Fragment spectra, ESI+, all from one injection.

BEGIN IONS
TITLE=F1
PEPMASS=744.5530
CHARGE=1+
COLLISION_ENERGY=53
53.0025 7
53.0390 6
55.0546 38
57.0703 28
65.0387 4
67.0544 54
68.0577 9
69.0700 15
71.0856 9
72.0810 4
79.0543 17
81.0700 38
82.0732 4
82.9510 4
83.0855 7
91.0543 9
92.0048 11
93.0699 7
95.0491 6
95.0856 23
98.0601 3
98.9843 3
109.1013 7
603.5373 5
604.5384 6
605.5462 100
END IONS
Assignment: Composition C41H79NO8P+; not identified further. Class: Glycerophospholipids. Confidence 0.92. Eluted at 412 s.
Peak formulas, by exact mass: m/z 109.1013 C8H13+; m/z 95.0856 C7H11+; m/z 95.0491 C6H7O+; m/z 93.0699 C7H9+; m/z 91.0543 C7H7+; m/z 83.0855 C6H11+; m/z 81.0700 C6H9+; m/z 79.0543 C6H7+; m/z 71.0856 C5H11+; m/z 69.0700 C5H9+; m/z 67.0544 C5H7+; m/z 65.0387 C5H5+; m/z 57.0703 C4H9+; m/z 55.0546 C4H7+; m/z 53.0390 C4H5+; m/z 53.0025 C3HO+

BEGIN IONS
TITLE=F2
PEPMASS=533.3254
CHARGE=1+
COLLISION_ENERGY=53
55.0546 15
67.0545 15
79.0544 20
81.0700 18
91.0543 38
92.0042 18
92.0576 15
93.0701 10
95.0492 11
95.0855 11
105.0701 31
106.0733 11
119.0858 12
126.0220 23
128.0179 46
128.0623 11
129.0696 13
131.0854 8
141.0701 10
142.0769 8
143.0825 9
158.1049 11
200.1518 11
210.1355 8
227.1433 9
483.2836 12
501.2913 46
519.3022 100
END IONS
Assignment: Composition C26H49N2O7S+; not identified further. This ion alone may not settle the call. Confidence 0.95. Eluted at 412 s.
Peak formulas, by exact mass: m/z 227.1433 C16H19O+; m/z 143.0825 C6H11N2O2+; m/z 141.0701 C11H9+; m/z 131.0854 C10H11+; m/z 129.0696 C10H9+; m/z 128.0623 C10H8+•; m/z 126.0220 C2H8NO3S+; m/z 119.0858 C9H11+; m/z 105.0701 C8H9+; m/z 95.0855 C7H11+; m/z 95.0492 C6H7O+; m/z 93.0701 C7H9+; m/z 91.0543 C7H7+; m/z 81.0700 C6H9+; m/z 79.0544 C6H7+; m/z 67.0545 C5H7+; m/z 55.0546 C4H7+

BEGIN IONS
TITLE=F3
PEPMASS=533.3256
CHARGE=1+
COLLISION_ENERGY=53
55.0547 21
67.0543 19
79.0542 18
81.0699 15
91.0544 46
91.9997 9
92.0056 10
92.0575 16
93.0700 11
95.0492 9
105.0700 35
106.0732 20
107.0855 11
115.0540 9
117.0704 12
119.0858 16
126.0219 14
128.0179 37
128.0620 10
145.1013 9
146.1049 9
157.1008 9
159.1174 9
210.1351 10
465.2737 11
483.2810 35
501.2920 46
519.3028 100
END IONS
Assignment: Composition C26H49N2O7S+; not identified further. Class: Steroids and steroid derivatives. This ion alone may not settle the call. Confidence 0.97. Eluted at 415 s.
Peak formulas, by exact mass: m/z 159.1174 C12H15+; m/z 157.1008 C12H13+; m/z 145.1013 C11H13+; m/z 126.0219 C2H8NO3S+; m/z 119.0858 C9H11+; m/z 117.0704 C9H9+; m/z 115.0540 C9H7+; m/z 107.0855 C8H11+; m/z 105.0700 C8H9+; m/z 95.0492 C6H7O+; m/z 93.0700 C7H9+; m/z 91.0544 C7H7+; m/z 81.0699 C6H9+; m/z 79.0542 C6H7+; m/z 67.0543 C5H7+; m/z 55.0547 C4H7+

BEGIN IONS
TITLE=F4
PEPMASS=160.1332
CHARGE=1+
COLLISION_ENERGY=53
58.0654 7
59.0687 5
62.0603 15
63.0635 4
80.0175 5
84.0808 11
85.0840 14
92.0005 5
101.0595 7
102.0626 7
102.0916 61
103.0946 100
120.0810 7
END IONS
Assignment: Composition C8H18NO2+; not identified further. Some main peaks are unassigned, so the spectrum may be mixed. Eluted at 422 s.

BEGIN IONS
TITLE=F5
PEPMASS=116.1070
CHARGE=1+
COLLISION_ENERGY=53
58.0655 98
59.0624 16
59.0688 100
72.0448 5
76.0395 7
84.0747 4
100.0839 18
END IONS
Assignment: Composition C6H14NO+; not identified further. Some main peaks are unassigned, so the spectrum may be mixed. Eluted at 425 s.

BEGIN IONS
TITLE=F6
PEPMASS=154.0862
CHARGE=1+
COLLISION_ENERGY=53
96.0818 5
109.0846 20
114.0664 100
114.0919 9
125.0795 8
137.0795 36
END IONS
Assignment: Composition C8H12NO2+; not identified further. This scan alone may not settle the call. Eluted at 427 s.

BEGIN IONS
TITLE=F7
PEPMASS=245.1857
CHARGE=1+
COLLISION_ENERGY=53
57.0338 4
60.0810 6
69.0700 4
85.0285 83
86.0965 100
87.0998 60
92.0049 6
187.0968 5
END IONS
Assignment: Tentatively Leucylleucine, CC(C)CC(N)C(=O)NC(CC(C)C)C(=O)O or a related isomer (C12H24N2O3, [M+H]+). Class: Carboxylic acids and derivatives. Confidence 0.53. Eluted at 428 s.
Peak formulas, by exact mass: m/z 86.0965 C5H12N+; m/z 85.0285 C4H5O2+; m/z 60.0810 C3H10N+
Structure candidates for C12H24N2O3 [M+H]+, most likely first: Leucylleucine, CC(C)CC(N)C(=O)NC(CC(C)C)C(=O)O (0.53); H-Leu-Ile-OH, CCC(C)C(NC(=O)C(N)CC(C)C)C(=O)O (0.05); H-Ile-Leu-OH, CCC(C)C(N)C(=O)NC(CC(C)C)C(=O)O (0.04); Isoleucylisoleucine, CCC(C)C(N)C(=O)NC(C(=O)O)C(C)CC (0.03); not listed (0.35)

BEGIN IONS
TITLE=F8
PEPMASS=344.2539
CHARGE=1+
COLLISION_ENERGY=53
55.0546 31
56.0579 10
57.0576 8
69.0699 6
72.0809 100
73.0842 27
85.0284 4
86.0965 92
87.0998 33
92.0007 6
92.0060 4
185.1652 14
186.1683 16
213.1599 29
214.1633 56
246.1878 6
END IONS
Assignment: Tentatively Val-Leu-Ile, CCC(C)C(NC(=O)C(CC(C)C)NC(=O)C(N)C(C)C)C(=O)O or a related isomer (C17H33N3O4, [M+H]+). Confidence 0.51. Eluted at 428 s.
Peak formulas, by exact mass: m/z 213.1599 C11H21N2O2+; m/z 185.1652 C10H21N2O+; m/z 86.0965 C5H12N+; m/z 72.0809 C4H10N+; m/z 69.0699 C5H9+; m/z 55.0546 C4H7+

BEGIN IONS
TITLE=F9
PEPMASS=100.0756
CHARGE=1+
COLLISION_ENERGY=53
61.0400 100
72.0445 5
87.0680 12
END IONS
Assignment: Composition C5H10NO+; not identified further. Some main peaks are unassigned, so the spectrum may be mixed. Eluted at 430 s.

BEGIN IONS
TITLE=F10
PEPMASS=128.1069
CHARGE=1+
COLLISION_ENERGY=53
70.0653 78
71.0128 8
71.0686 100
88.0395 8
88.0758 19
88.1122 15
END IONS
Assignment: Composition C7H14NO+; not identified further. Confidence 0.99. Eluted at 431 s.
Peak formulas, by exact mass: m/z 88.0758 C4H10NO+; m/z 70.0653 C4H8N+

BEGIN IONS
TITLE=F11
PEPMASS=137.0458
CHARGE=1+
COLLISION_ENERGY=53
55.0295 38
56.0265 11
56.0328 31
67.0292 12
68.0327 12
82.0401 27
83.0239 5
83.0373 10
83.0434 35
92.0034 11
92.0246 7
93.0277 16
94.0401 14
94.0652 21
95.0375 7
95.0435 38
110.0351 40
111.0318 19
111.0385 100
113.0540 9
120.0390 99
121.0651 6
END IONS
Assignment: Ion C5H5N4O+, likely [M+H]+ of C5H4N4O; structure open. Some main peaks are unassigned, so the spectrum may be mixed. Eluted at 441 s.

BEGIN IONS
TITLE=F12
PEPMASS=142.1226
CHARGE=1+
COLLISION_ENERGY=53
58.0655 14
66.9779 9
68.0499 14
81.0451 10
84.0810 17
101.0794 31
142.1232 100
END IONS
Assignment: Composition C8H16NO+; not identified further. Eluted at 441 s.

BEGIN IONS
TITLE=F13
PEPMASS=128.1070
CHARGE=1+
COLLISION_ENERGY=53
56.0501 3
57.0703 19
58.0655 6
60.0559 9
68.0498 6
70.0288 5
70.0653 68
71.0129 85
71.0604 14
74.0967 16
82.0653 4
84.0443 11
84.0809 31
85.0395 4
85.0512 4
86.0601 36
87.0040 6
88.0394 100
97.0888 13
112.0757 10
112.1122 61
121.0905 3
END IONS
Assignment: Composition C7H14NO+; not identified further. Eluted at 444 s.

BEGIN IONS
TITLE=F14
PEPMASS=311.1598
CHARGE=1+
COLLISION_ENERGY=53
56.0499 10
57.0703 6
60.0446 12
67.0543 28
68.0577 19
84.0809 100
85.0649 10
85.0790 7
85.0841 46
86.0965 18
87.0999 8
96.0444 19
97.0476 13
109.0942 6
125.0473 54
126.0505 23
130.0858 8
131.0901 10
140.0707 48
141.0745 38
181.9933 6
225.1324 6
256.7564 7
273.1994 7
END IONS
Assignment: Ion C15H23N2O5+, likely [M+H]+ of C15H22N2O5; structure open. Class: Carboxylic acids and derivatives. This scan alone may not settle the call. Confidence 0.85. Eluted at 451 s.
Peak formulas, by exact mass: m/z 140.0707 C7H10NO2+; m/z 130.0858 C6H12NO2+; m/z 125.0473 C6H7NO2+•; m/z 96.0444 C5H6NO+; m/z 86.0965 C5H12N+; m/z 85.0649 C5H9O+; m/z 84.0809 C5H10N+; m/z 67.0543 C5H7+; m/z 60.0446 C2H6NO+; m/z 57.0703 C4H9+; m/z 56.0499 C3H6N+

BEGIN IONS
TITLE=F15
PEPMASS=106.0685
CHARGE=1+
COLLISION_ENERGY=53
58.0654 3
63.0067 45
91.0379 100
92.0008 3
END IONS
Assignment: Composition C4H12NS+; not identified further. This scan alone may not settle the call. Some main peaks are unassigned, so the spectrum may be mixed. Eluted at 451 s.

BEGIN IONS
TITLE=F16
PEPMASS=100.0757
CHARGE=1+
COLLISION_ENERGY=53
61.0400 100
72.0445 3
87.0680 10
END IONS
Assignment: Tentative composition C5H10NO+. Some main peaks are unassigned, so the spectrum may be mixed. Eluted at 453 s.

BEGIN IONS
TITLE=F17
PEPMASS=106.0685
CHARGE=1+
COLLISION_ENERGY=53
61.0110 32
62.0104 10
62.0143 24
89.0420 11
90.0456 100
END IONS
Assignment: Composition C4H12NS+; not identified further. Some main peaks are unassigned, so the spectrum may be mixed. Eluted at 454 s.

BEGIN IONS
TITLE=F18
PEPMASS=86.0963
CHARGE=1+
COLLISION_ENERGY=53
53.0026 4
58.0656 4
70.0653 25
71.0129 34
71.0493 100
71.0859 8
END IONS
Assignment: Composition C5H12N+; not identified further. May be an in-source fragment. Some main peaks are unassigned, so the spectrum may be mixed. Eluted at 457 s.

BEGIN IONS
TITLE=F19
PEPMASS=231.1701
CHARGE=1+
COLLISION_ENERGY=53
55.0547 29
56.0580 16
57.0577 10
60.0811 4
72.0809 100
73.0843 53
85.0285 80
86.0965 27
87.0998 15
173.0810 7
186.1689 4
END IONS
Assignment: Ion C11H23N2O3+, likely [M+H]+ of C11H22N2O3; structure open. Confidence 0.94. Eluted at 464 s.
Peak formulas, by exact mass: m/z 86.0965 C5H12N+; m/z 85.0285 C4H5O2+; m/z 72.0809 C4H10N+; m/z 55.0547 C4H7+
Structure candidates for C11H22N2O3 [M+H]+, most likely first: Valylleucine, CC(C)CC(NC(=O)C(N)C(C)C)C(=O)O (0.13); ValylIsoleucine, CCC(C)C(NC(=O)C(N)C(C)C)C(=O)O (0.09); not listed (0.78)

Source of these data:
Sample origin: Mus musculus
Instrument: Thermo Q Exactive Orbitrap
Preparation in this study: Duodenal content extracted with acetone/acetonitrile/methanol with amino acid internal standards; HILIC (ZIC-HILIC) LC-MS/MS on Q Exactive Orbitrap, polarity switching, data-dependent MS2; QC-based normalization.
Dose: 3 µg per mouse
Material: duodenum intestinal content
Treatment: intracerebroventricular leptin
Time: 4 h after injection
Run details: sample source: Intestinal content
Project: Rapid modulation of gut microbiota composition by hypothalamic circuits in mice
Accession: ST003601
